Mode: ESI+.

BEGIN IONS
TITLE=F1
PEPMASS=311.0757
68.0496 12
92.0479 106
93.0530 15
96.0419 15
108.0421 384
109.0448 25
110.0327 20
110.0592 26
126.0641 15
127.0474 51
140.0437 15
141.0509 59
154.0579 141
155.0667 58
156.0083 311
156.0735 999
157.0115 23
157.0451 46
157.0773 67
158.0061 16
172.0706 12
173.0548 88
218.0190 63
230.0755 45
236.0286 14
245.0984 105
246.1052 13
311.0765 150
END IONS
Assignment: Ion formula C12H15N4O4S+; adduct and structure open. This scan alone may not settle the call. Some main peaks are unassigned, so the spectrum may be mixed. It comes off at 4.4 min.

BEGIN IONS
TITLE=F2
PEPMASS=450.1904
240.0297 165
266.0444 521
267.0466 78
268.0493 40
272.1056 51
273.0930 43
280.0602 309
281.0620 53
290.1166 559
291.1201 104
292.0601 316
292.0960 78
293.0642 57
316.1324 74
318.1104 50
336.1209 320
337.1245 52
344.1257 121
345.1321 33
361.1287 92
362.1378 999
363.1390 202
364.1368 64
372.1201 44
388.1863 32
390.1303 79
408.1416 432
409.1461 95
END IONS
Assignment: Ion formula probably C23H32NO6S+. It comes off at 5.9 min.
Annotated peaks: m/z 240.0297 C10H10NO4S+ | m/z 266.0444 C12H12NO4S+ | m/z 273.0930 C16H17O2S+ | m/z 280.0602 C13H14NO4S+ | m/z 290.1166 C16H20NO2S+ | m/z 292.0601 C14H14NO4S+ | m/z 292.0960 C15H18NO3S+ | m/z 362.1378 C19H24NO4S+ | m/z 364.1368 C22H22NO2S+ | m/z 372.1201 C20H22NO4S+ | m/z 390.1303 C20H24NO5S+ | m/z 408.1416 C20H26NO6S+

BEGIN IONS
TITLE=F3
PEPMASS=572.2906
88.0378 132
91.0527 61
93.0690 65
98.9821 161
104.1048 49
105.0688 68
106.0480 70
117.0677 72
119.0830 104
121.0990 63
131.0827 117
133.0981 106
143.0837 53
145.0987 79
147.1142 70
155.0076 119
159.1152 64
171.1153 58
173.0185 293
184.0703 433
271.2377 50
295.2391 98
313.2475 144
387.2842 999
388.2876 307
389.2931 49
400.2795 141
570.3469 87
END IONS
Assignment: A weak lead: LPS 22:5, C28H46NO9P, [M+H]+. This scan alone may not settle the call. It comes off at 6.9 min.
Annotated peaks: m/z 88.0378 C3H6NO2+ | m/z 91.0527 C7H7+ | m/z 93.0690 C7H9+ | m/z 98.9821 H4O4P+ | m/z 104.1048 C5H14NO+ | m/z 105.0688 C8H9+ | m/z 106.0480 C3H8NO3+ | m/z 117.0677 C9H9+ | m/z 119.0830 C9H11+ | m/z 121.0990 C9H13+ | m/z 131.0827 C10H11+ | m/z 143.0837 C11H11+ | m/z 145.0987 C11H13+ | m/z 147.1142 C11H15+ | m/z 155.0076 C3H8O5P+ | m/z 159.1152 C12H15+ | m/z 171.1153 C13H15+ | m/z 173.0185 C3H10O6P+ | m/z 184.0703 C5H15NO4P+ | m/z 271.2377 C20H31+ | m/z 313.2475 C22H33O+ | m/z 387.2842 C25H39O3+

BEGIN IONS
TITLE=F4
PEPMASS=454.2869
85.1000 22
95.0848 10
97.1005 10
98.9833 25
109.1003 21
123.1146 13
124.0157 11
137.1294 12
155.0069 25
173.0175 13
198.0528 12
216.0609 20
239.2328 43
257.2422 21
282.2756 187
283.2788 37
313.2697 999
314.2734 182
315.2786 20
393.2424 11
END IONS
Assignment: Probably LPE 16:0, C21H44NO7P, as [M+H]+. It comes off at 7.0 min.
Annotated peaks: m/z 239.2328 C16H31O+ | m/z 282.2756 C18H36NO+ | m/z 313.2697 C19H37O3+

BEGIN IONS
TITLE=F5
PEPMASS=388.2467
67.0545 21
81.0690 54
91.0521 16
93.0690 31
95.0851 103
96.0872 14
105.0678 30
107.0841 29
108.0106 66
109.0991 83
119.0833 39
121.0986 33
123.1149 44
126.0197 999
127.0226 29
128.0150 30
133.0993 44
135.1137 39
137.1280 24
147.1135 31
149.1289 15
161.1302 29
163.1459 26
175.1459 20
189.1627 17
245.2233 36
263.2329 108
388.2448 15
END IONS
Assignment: Probably FA 18:2 amide of taurine, C20H37NO4S, as [M+H]+. It comes off at 6.8 min.
Annotated peaks: m/z 81.0690 C6H9+ | m/z 95.0851 C7H11+ | m/z 108.0106 C2H6NO2S+ | m/z 109.0991 C8H13+ | m/z 123.1149 C9H15+ | m/z 126.0197 C2H8NO3S+ | m/z 133.0993 C10H13+ | m/z 263.2329 C18H31O+ | m/z 388.2448 C20H38NO4S+ precursor

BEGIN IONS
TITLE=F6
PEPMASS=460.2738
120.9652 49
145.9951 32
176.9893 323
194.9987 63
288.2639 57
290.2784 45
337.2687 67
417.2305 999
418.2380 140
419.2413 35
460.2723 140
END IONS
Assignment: A weak lead: LPE O-16:1, C21H44NO6P, [M+Na]+. It comes off at 7.2 min.
Annotated peaks: m/z 176.9893 C3H7NaO5P+ | m/z 290.2784 C18H37NNa+ | m/z 337.2687 C19H38NaO3+ | m/z 417.2305 C19H39NaO6P+ | m/z 460.2723 C21H44NNaO6P+ precursor

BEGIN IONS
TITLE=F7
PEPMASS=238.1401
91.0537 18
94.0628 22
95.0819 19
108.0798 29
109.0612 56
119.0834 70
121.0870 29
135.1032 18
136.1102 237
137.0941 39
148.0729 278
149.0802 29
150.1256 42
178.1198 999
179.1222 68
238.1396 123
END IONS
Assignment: Likely formula C13H19NO3 ([M+H]+, ion C13H20NO3+). This scan alone may not settle the call. It comes off at 5.5 min.
Annotated peaks: m/z 119.0834 C9H11+ | m/z 136.1102 C9H14N+ | m/z 148.0729 C9H10NO+ | m/z 150.1256 C10H16N+ | m/z 178.1198 C11H16NO+ | m/z 238.1396 C13H20NO3+ precursor

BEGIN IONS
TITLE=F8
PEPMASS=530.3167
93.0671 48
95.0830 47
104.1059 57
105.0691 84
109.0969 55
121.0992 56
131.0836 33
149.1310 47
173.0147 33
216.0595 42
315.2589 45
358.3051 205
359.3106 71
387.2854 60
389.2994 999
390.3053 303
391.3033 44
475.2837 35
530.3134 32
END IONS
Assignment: Probably LPE 22:4, C27H48NO7P, as [M+H]+. It comes off at 7.2 min.
Annotated peaks: m/z 104.1059 C5H14NO+ | m/z 105.0691 C8H9+ | m/z 121.0992 C9H13+ | m/z 149.1310 C11H17+ | m/z 216.0595 C5H15NO6P+ | m/z 358.3051 C24H40NO+ | m/z 387.2854 C25H39O3+ | m/z 389.2994 C25H41O3+ | m/z 530.3134 C27H49NO7P+ precursor

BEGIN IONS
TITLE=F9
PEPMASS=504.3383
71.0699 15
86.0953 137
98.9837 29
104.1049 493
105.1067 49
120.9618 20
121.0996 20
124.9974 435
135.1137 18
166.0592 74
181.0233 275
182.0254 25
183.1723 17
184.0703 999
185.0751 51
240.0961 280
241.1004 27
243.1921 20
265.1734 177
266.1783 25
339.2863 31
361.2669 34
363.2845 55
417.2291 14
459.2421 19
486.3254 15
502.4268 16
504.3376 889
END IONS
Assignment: A weak lead: LPC O-18:3, C26H50NO6P, [M+H]+. It comes off at 7.0 min.
Annotated peaks: m/z 86.0953 C5H12N+ | m/z 104.1049 C5H14NO+ | m/z 124.9974 C2H6O4P+ | m/z 181.0233 C5H10O5P+ | m/z 184.0703 C5H15NO4P+ | m/z 240.0961 C8H19NO5P+ | m/z 363.2845 C23H39O3+ | m/z 504.3376 C26H51NO6P+ precursor

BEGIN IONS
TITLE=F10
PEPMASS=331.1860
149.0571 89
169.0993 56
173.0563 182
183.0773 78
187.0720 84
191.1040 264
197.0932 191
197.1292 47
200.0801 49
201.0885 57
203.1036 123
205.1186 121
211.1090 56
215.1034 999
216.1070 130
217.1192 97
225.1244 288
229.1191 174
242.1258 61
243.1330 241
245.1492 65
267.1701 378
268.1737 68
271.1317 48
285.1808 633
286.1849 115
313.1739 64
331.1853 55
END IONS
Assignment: Tentatively Carnosol, CC(C)c1cc2c(c(O)c1O)C13CCCC(C)(C)C1CC2OC3=O or a related isomer (C20H26O4, [M+H]+). It comes off at 6.6 min.
Annotated peaks: m/z 149.0571 C9H9O2+ | m/z 169.0993 C13H13+ | m/z 183.0773 C13H11O+ | m/z 187.0720 C12H11O2+ | m/z 191.1040 C12H15O2+ | m/z 197.0932 C14H13O+ | m/z 197.1292 C15H17+ | m/z 201.0885 C13H13O2+ | m/z 203.1036 C13H15O2+ | m/z 205.1186 C13H17O2+ | m/z 211.1090 C15H15O+ | m/z 215.1034 C14H15O2+ | m/z 217.1192 C14H17O2+ | m/z 225.1244 C16H17O+ | m/z 229.1191 C15H17O2+ | m/z 245.1492 C16H21O2+ | m/z 267.1701 C19H23O+ | m/z 271.1317 C17H19O3+ | m/z 285.1808 C19H25O2+ | m/z 313.1739 C20H25O3+ | m/z 331.1853 C20H27O4+ precursor
Ranked candidates for C20H26O4 [M+H]+: Carnosol, CC(C)c1cc2c(c(O)c1O)C13CCCC(C)(C)C1CC2OC3=O: 0.33 | CC(C)c1cc(O)c2c(c1O)C1CC3C(C)(C)CCCC23C(=O)O1: 0.14 | CC(C)c1c(O)cc2c(c1O)C1CC3C(C)(C)CCCC23C(=O)O1: 0.05 | CC(C)c1cc2c(c(O)c1O)C1C3CCC(C)(C)C1CC2OC3=O: 0.03 | not listed: 0.45

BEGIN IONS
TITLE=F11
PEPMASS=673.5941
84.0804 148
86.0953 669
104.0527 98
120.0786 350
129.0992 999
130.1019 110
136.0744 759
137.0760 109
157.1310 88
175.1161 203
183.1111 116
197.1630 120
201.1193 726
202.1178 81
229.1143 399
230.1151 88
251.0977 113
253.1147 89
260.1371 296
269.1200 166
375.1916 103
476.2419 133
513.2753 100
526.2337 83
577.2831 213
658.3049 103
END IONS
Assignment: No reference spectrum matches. No confident formula. Fragments with one fitting formula: 86.0953 C5H12N+, 84.0804 C5H10N+. Commonly read as 86.0953 (leucine or isoleucine immonium), though other structures fit. It comes off at 5.2 min.

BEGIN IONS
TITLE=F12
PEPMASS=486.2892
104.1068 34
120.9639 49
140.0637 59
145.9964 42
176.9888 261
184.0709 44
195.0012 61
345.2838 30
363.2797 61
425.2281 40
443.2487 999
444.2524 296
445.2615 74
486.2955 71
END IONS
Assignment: Probably LPE O-18:2, C23H46NO6P, as [M+Na]+. It comes off at 7.3 min.
Annotated peaks: m/z 145.9964 C2H6NNaO3P+ | m/z 195.0012 C3H9NaO6P+ | m/z 443.2487 C21H41NaO6P+ | m/z 445.2615 C21H43NaO6P+ | m/z 486.2955 C23H46NNaO6P+ precursor

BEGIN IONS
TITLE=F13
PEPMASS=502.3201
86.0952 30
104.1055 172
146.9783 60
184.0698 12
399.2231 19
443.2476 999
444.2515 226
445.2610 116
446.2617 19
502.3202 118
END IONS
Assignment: Likely formula C24H50NO6P ([M+Na]+, ion C24H50NNaO6P+). Class: Glycerophospholipids. It comes off at 7.2 min.
Annotated peaks: m/z 104.1055 C5H14NO+ | m/z 443.2476 C21H41NaO6P+ | m/z 445.2610 C21H43NaO6P+ | m/z 502.3202 C24H50NNaO6P+ precursor

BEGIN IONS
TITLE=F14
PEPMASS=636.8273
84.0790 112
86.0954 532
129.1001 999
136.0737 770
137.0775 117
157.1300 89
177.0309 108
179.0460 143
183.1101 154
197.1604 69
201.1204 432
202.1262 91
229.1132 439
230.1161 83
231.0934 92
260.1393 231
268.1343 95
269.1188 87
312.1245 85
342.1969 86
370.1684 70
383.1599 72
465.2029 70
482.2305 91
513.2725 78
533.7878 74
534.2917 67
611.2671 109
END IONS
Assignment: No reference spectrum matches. No confident formula. Fragments with one fitting formula: 86.0954 C5H12N+, 84.0790 C5H10N+. Commonly read as 86.0954 (leucine or isoleucine immonium), though other structures fit. It comes off at 5.0 min.

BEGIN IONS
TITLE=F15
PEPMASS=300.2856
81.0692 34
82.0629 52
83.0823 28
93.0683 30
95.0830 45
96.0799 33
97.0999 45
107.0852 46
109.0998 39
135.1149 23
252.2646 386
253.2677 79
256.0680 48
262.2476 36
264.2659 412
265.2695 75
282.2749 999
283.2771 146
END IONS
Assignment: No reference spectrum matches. Tentative formulas, best first: C18H38NO2+, score 0.88. Top candidate: [M+H]+ of C18H37NO2. Assuming C18H38NO2+: fragment formulas: 282.2749 C18H36NO+, 264.2659 C18H34N+, 252.2646 C17H34N+, 107.0852 C8H11+, 97.0999 C7H13+, 82.0629 C5H8N+. Neutral losses: H2O to 282.2749, 2 H2O to 264.2659. It comes off at 6.7 min.

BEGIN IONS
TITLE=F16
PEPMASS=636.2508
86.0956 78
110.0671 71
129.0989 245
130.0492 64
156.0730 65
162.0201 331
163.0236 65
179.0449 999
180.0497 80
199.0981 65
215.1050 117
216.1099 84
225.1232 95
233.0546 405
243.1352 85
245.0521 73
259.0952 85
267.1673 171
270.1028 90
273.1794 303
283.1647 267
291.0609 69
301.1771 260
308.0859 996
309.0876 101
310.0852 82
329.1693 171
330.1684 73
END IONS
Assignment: Ion formula probably C30H42N3O10S+. Class: Carboxylic acids and derivatives. It comes off at 4.6 min.
Annotated peaks: m/z 86.0956 C5H12N+ | m/z 130.0492 C5H8NO3+ | m/z 162.0201 C5H8NO3S+ | m/z 179.0449 C8H7N2O3+ | m/z 215.1050 C14H15O2+ | m/z 216.1099 C12H14N3O+ | m/z 243.1352 C16H19O2+ | m/z 245.0521 C12H9N2O4+ | m/z 267.1673 C14H23N2O3+ | m/z 273.1794 C13H25N2O4+ | m/z 301.1771 C19H25O3+
Ranked candidates for C30H41N3O10S [M+H]+: CC(C)c1cc2c(c(O)c1O)C13CCCC(C)(C)C1C(OC3=O)C2SCC(NC(=O)CCC(N)C(=O)O)C(=O)NCC(=O)O (in silico): 0.07 | CC(C)c1cc2c(c(O)c1O)C13CCCC(C)(C)C1C(SCC(NC(=O)CCC(N)C(=O)O)C(=O)NCC(=O)O)C2OC3=O (in silico): 0.04 | not listed: 0.89

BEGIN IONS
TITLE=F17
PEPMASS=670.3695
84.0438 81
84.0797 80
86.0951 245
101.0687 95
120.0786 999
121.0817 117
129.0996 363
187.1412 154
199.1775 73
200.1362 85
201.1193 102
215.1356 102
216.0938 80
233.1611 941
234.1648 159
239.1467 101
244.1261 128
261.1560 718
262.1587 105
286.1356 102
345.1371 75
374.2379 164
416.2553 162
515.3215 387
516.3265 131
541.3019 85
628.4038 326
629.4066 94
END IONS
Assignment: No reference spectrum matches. No confident formula. Fragments with one fitting formula: 101.0687 C4H9N2O+, 86.0951 C5H12N+, 84.0797 C5H10N+, 84.0438 C4H6NO+. Commonly read as 86.0951 (leucine or isoleucine immonium), though other structures fit. It comes off at 5.0 min.

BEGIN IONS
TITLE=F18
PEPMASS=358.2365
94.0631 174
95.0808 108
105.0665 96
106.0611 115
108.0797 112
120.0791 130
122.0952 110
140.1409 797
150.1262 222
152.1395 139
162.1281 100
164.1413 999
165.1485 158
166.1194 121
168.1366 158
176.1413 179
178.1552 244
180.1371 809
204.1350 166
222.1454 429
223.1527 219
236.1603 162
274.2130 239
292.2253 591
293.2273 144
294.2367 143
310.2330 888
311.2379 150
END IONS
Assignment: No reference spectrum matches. Tentative formulas, best first: C19H36NO3S+, score 0.12. Neutral losses: CH4S to 310.2330. Fragments with one fitting formula: 140.1409 C9H18N+. It comes off at 7.3 min.

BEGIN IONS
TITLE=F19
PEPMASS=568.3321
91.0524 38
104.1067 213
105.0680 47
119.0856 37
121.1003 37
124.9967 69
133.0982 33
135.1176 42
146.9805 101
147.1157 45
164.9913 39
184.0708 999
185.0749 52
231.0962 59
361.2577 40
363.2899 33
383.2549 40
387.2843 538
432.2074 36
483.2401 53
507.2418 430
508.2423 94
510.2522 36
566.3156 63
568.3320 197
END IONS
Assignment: Probably LPC 22:6, C30H50NO7P, as [M+H]+. It comes off at 6.8 min.
Annotated peaks: m/z 104.1067 C5H14NO+ | m/z 105.0680 C8H9+ | m/z 147.1157 C11H15+ | m/z 184.0708 C5H15NO4P+ | m/z 231.0962 C7H20O6P+ | m/z 387.2843 C25H39O3+ | m/z 568.3320 C30H51NO7P+ precursor

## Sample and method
Source given for the study: food metagenome
Acquired on: maXis
Method: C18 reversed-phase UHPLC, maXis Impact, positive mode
Material: turkey
Extract: ethanol
Data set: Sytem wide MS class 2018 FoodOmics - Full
Tags: GFOP, MS course project, food, beverage, tomato, tea
